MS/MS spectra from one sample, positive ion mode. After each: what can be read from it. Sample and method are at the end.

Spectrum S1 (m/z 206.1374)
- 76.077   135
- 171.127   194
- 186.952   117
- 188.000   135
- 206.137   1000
Tentative composition C9H20NO4+. This scan alone may not settle the call. Observed at 3.0 min.

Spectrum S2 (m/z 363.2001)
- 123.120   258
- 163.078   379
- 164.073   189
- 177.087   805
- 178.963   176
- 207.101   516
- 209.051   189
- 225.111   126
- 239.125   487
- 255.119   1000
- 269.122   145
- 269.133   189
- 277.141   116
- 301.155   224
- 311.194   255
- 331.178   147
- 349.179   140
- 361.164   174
Tentative composition C13H27N6O6+. This scan alone may not settle the call. Observed at 3.1 min.

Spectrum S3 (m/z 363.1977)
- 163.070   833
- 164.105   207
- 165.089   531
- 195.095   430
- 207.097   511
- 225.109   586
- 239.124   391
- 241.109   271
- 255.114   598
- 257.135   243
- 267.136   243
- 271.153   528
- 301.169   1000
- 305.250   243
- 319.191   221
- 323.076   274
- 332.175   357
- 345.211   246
Tentative composition C13H27N6O6+. This scan alone may not settle the call. (p = 0.87). Observed at 3.1 min.
Peak formulas, by exact mass: 165.089 C6H9N6+; 207.097 C7H15N2O5+; 225.109 C7H17N2O6+; 239.124 C8H19N2O6+; 257.135 C9H17N6O3+

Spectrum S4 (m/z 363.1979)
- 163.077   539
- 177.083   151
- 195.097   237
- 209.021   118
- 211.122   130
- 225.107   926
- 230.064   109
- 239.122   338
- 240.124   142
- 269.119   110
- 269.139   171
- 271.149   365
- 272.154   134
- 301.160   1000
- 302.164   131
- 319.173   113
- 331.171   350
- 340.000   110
C13H27N6O6+; most likely C13H26N6O6 as [M+H]+. No structure assigned. (p = 0.76). Observed at 3.2 min.
Ranked candidates for C13H26N6O6 [M+H]+: COCN(CO)c1nc(N(CO)COC)nc(N(COC)COC)n1: 0.51; COCN(COC)c1nc(N(CO)CO)nc(N(COC)COC)n1: 0.08; something else: 0.41
Peak formulas, by exact mass: 230.064 C7H10N4O5+•; 269.119 C6H17N6O6+ (loss of C7H10); 301.160 C11H21N6O4+ (loss of C2H6O2); 319.173 C11H23N6O5+ (loss of C2H4O); 331.171 C12H23N6O5+ (loss of CH4O)

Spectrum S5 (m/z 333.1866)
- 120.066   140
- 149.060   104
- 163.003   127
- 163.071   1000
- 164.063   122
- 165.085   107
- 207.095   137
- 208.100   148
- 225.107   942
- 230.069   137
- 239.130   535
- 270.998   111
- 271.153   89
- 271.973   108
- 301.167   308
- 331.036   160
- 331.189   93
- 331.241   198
C12H25N6O5+; most likely C12H24N6O5 as [M+H]+. No structure assigned. This scan alone may not settle the call. (p = 0.75). Observed at 3.2 min.
Ranked candidates for C12H24N6O5 [M+H]+: COCNc1nc(N(CO)COC)nc(N(COC)COC)n1: 0.15; COCN(C)c1nc(N(CO)COC)nc(N(CO)COC)n1: 0.06; CCN(CO)c1nc(N(CO)COC)nc(N(CO)COC)n1: 0.03; COCN(COC)c1nc(NCO)nc(N(COC)COC)n1: 0.03; something else: 0.73
Peak formulas, by exact mass: 120.066 C4H10NO3+; 163.071 C5H11N2O4+

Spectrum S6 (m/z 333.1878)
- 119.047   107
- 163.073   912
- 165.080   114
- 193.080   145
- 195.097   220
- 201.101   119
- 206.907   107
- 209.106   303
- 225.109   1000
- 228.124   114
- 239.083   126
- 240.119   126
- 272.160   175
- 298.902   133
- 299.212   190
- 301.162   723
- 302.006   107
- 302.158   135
Tentative composition C12H25N6O5+. This scan alone may not settle the call. (p = 0.81). Observed at 3.2 min.
Ranked candidates for C12H24N6O5 [M+H]+: COCN(COC)c1nc(NCO)nc(N(COC)COC)n1: 0.10; COCN(C)c1nc(N(CO)COC)nc(N(CO)COC)n1: 0.09; COCNc1nc(N(CO)COC)nc(N(COC)COC)n1: 0.07; CCN(CO)c1nc(N(CO)COC)nc(N(CO)COC)n1: 0.03; something else: 0.71
Peak formulas, by exact mass: 119.047 C6H5N3+•; 163.073 C6H7N6+; 195.097 C6H15N2O5+; 201.101 C10H11N5+•; 301.162 C11H21N6O4+ (loss of CH4O)

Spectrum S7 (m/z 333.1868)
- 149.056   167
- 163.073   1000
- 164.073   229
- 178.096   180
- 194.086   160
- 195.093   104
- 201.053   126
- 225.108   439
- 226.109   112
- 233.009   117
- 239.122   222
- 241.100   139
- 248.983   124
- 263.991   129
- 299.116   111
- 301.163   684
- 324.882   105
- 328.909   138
[M+H]+ of C12H24N6O5; a weak lead is COCN(COC)c1nc(NCO)nc(N(COC)COC)n1 or something close to it. This scan alone may not settle the call. (p = 0.51). Observed at 3.2 min.
Ranked candidates for C12H24N6O5 [M+H]+: COCN(COC)c1nc(NCO)nc(N(COC)COC)n1: 0.17; COCNc1nc(N(CO)COC)nc(N(COC)COC)n1: 0.11; COCN(C)c1nc(N(CO)COC)nc(N(CO)COC)n1: 0.04; something else: 0.68
Peak formulas, by exact mass: 163.073 C6H7N6+; 178.096 C9H12N3O+; 301.163 C11H21N6O4+ (loss of CH4O)

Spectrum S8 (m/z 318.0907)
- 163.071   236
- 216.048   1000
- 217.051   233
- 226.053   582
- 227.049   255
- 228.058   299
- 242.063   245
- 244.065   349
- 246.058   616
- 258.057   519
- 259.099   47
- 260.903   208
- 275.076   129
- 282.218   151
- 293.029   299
Formula candidates: C15H16N3O3S+, score 0.81. The first would be C15H15N3O3S as [M+H]+. If C15H16N3O3S+: assigned ions: 258.057 C14H12NO2S+, 246.058 C13H12NO2S+, 242.063 C14H12NOS+, 228.058 C12H10N3S+, 227.049 C9H11N2O3S+, 226.053 C10H12NO3S+, 216.048 C12H10NOS+. Observed at 3.3 min.

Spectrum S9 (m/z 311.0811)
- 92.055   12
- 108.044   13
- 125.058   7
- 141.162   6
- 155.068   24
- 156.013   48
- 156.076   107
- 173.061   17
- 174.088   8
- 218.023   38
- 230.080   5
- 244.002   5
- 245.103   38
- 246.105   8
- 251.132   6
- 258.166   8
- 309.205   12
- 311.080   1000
[M+H]+ of C12H14N4O4S, probably Sulfadimethoxine, COc1cc(NS(=O)(=O)c2ccc(N)cc2)nc(OC)n1. Likely class: Benzene and substituted derivatives. (p = 0.75). Observed at 3.3 min.
Ranked candidates for C12H14N4O4S [M+H]+: Sulfadimethoxine, COc1cc(NS(=O)(=O)c2ccc(N)cc2)nc(OC)n1: 0.75; sulphamoprine, COc1cc(OC)nc(NS(=O)(=O)c2ccc(N)cc2)n1: 0.09; Sulfadoxine, COc1ncnc(NS(=O)(=O)c2ccc(N)cc2)c1OC: 0.05; something else: 0.11
Peak formulas, by exact mass: 108.044 C6H6NO+; 155.068 C6H9N3O2+•; 156.076 C6H10N3O2+ from *Nc1cc(OC)nc(OC)n1; 174.088 C6H12N3O3+; 218.023 C6H8N3O4S+ from *S(=O)(=O)Nc1cc(OC)nc(OC)n1; 245.103 C12H13N4O2+ (loss of H2O2S); 311.080 C12H15N4O4S+ precursor

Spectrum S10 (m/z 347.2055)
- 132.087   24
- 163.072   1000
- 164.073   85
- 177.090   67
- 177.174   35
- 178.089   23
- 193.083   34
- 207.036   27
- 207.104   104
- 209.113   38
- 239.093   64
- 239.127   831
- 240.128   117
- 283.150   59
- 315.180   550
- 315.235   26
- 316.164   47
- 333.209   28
Tentatively COCNc1nc(N(COC)COC)nc(N(COC)COC)n1 (C13H26N6O5, [M+H]+). Likely class: Triazines. (p = 0.67). Observed at 3.3 min.
Ranked candidates for C13H26N6O5 [M+H]+: COCNc1nc(N(COC)COC)nc(N(COC)COC)n1: 0.67; something else: 0.33
Peak formulas, by exact mass: 239.127 C11H17N3O3+•; 283.150 C11H19N6O3+ (loss of C2H8O2)

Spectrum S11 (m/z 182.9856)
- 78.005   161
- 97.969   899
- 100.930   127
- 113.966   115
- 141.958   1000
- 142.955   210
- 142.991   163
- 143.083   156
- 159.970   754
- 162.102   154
Reads as inorganic or metal-containing ion. (p = 0.80). Observed at 3.4 min.

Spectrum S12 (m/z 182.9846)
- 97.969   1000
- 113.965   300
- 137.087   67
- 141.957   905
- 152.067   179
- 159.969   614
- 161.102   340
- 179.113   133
Reads as inorganic or metal-containing ion. (p = 0.80). Observed at 3.4 min.

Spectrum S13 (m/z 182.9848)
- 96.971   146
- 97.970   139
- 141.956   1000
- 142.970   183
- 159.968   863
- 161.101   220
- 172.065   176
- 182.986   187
Reads as inorganic or metal-containing ion. (p = 0.80). Observed at 3.4 min.

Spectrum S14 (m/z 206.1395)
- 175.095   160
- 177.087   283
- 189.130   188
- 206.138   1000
Composition C9H20NO4+; not identified further. This scan alone may not settle the call. Observed at 3.4 min.

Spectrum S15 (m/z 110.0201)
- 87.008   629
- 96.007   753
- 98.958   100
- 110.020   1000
Probably not a sample metabolite as such: magnesium adduct ion, MgC2H7O2Na+. This scan alone may not settle the call. (p = 0.78). Observed at 3.4 min.

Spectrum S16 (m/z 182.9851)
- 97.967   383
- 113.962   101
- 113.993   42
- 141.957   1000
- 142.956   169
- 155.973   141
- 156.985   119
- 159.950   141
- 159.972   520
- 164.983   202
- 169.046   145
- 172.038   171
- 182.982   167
Probably not a sample metabolite as such: iron adduct ion, FeC5H7N2O2+. (p = 0.70). Observed at 3.4 min.

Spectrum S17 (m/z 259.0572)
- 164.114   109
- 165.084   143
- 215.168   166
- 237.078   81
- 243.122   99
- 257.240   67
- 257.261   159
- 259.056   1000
Tentative composition C12H12NaO5+. Another ion of the same compound would help confirm this. Observed at 3.5 min.

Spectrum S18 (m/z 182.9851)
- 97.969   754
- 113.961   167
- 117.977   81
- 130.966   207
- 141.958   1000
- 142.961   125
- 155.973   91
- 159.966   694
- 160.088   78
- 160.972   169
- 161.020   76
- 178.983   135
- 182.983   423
Reads as inorganic or metal-containing ion. (p = 0.80). Observed at 3.5 min.

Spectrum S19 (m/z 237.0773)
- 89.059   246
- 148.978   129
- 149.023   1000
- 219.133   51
C12H13O5+; most likely C12H12O5 as [M+H]+. No structure assigned. This scan alone may not settle the call. (p = 0.74). Observed at 3.5 min.
Peak formulas, by exact mass: 89.059 C4H9O2+; 149.023 C8H5O3+ (loss of C4H8O2)

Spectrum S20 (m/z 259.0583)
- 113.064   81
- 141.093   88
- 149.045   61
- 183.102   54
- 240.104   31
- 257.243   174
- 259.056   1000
Composition C12H12NaO5+; not identified further. Another ion of the same compound would help confirm this. Observed at 3.5 min.

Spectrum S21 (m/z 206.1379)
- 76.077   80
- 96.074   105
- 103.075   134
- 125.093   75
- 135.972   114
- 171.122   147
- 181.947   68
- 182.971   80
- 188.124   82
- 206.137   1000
Tentative composition C9H20NO4+. This scan alone may not settle the call. Observed at 3.6 min.

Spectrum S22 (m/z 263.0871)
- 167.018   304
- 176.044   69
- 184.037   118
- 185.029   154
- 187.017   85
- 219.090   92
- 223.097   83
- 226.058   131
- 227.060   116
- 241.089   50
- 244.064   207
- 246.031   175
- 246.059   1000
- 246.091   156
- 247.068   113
Tentatively 4-(2-acetamidoethyl)benzenesulfonyl fluoride, CC(=O)NCCc1ccc(S(=O)(=O)F)cc1 (C10H12FNO3S, [M+NH4]+). This scan alone may not settle the call. (p = 0.69). Observed at 3.6 min.
Ranked candidates for C10H12FNO3S [M+NH4]+: 4-(2-acetamidoethyl)benzenesulfonyl fluoride, CC(=O)NCCc1ccc(S(=O)(=O)F)cc1: 0.69; something else: 0.31
Peak formulas, by exact mass: 167.018 C5H8FO3S+ (loss of C5H8N2); 187.017 C6H7N2O3S+ (loss of C4H9F); 226.058 C10H11FN2OS+•; 227.060 C10H13NO3S+•; 246.059 C10H13FNO3S+ (loss of NH3); 247.068 C10H14FNO3S+•

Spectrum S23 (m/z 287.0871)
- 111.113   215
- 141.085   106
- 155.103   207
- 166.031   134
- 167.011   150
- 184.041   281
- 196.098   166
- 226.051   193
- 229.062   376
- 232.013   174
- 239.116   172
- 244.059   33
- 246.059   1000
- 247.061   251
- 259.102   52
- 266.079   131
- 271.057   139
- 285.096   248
Composition C12H16FN2O3S+; not identified further. Another ion of the same compound would help confirm this. Observed at 3.6 min.

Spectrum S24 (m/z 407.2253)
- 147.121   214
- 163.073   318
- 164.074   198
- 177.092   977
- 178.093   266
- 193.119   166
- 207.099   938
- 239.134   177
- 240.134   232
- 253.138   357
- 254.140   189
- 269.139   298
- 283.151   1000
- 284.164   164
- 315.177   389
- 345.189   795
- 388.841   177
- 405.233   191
Tentative composition C15H31N6O7+. (p = 0.63). Observed at 3.6 min.
Ranked candidates for C15H30N6O7 [M+H]+: COCOCN(COC)c1nc(N(CO)COC)nc(N(COC)COC)n1: 0.25; something else: 0.75
Peak formulas, by exact mass: 163.073 C6H7N6+; 177.092 C11H13O2+; 239.134 C7H19N4O5+; 240.134 C11H18N3O3+; 253.138 C9H21N2O6+; 283.151 C10H23N2O7+; 315.177 C12H23N6O4+ (loss of C3H8O3); 345.189 C13H25N6O5+ (loss of C2H6O2)

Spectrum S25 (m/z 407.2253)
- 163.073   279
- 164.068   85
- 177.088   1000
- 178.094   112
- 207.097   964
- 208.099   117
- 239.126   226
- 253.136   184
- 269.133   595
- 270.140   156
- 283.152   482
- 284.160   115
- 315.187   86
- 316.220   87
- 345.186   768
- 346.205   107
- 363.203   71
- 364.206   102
C15H31N6O7+; most likely C15H30N6O7 as [M+H]+. No structure assigned. (p = 0.73). Observed at 3.6 min.
Ranked candidates for C15H30N6O7 [M+H]+: COCOCN(COC)c1nc(N(CO)COC)nc(N(COC)COC)n1: 0.49; something else: 0.51
Peak formulas, by exact mass: 163.073 C6H7N6+; 177.088 C7H9N6+; 239.126 C11H17N3O3+•; 269.133 C9H21N2O7+; 270.140 C7H20N5O6+; 283.152 C13H21N3O4+•; 284.160 C13H22N3O4+; 315.187 C10H27N4O7+ (loss of C5H4N2); 345.186 C13H25N6O5+ (loss of C2H6O2)

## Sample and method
Organism or sample type: Homo sapiens
MS platform: maXis
Sample: clinical group: severe dental caries; method: C18 reverse phase, ESI positive, maXis; material: saliva; dentition stage: Mixed; extract: methanol-water (4:1)
Dataset: Children Saliva
Tags: Saliva Childhood Caries Health
